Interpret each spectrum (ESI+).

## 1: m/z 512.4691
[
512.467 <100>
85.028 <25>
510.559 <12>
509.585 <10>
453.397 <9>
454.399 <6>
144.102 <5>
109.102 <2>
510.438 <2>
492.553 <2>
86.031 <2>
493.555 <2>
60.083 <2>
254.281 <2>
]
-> Composition C31H62NO4+; not identified further. Retention time: 11.5 min.

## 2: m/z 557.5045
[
444.420 <100> [C30H54NO+]
557.504 <97> [C36H65N2O2+ precursor]
472.414 <74> [C31H54NO2+ (C5H11N lost)]
445.424 <33>
473.420 <20>
262.251 <16>
86.097 <6> [C5H12N+]
446.431 <5>
294.244 <4>
264.270 <4>
280.262 <4>
95.086 <3>
474.427 <3>
97.100 <2>
]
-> Best ion formula, uncertain: C36H65N2O2+. Another ion of the same compound would help confirm this. Estimated probability 0.60. Retention time: 10.9 min.

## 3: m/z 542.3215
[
184.073 <100>
146.982 <19> [C2H5NaO4P+]
337.274 <14> [C21H37O3+]
483.248 <12> [C23H41NaO7P+ (C3H9N lost)]
338.278 <5>
542.321 <5> [C26H50NNaO7P+ precursor]
484.250 <5>
124.999 <4>
86.096 <3>
185.075 <3>
339.286 <3>
485.263 <3>
95.086 <2>
164.993 <2>
]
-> Best ion formula, uncertain: C26H50NNaO7P+. Class: Glycerophospholipids. Estimated probability 0.87. Retention time: 13.2 min.

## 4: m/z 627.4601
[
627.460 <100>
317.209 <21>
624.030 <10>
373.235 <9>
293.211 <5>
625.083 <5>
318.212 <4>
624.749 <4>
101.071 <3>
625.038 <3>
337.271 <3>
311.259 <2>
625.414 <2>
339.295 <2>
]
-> Low-mass fragments fit 101.071 C4H9N2O+. Retention time: 10.5 min.

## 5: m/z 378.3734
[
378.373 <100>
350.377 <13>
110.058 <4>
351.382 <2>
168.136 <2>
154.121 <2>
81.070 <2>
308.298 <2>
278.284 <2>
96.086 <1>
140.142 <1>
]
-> Neutral losses: CO to 350.377. Low-mass fragments fit 81.070 C6H9+. Retention time: 11.8 min.

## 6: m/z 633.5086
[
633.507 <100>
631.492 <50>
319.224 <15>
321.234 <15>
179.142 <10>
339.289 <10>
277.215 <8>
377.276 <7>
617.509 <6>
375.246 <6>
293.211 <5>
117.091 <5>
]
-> Best ion formula, uncertain: C39H69O6+. The call may need more than this one scan. Retention time: 11.3 min.

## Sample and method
Source given for the study: food metagenome
Instrument: maXis
Setting: solid material, frozen
Extract: ethanol-water (19:1)
Material: Egg_omelet_or_scrambled_egg_with_meat_made_without_fat
Method: C18 reverse phase UHPLC, ESI positive, Bruker maXis impact HD
Project: GFOP - Food - Beverage - Data set 1
Keywords: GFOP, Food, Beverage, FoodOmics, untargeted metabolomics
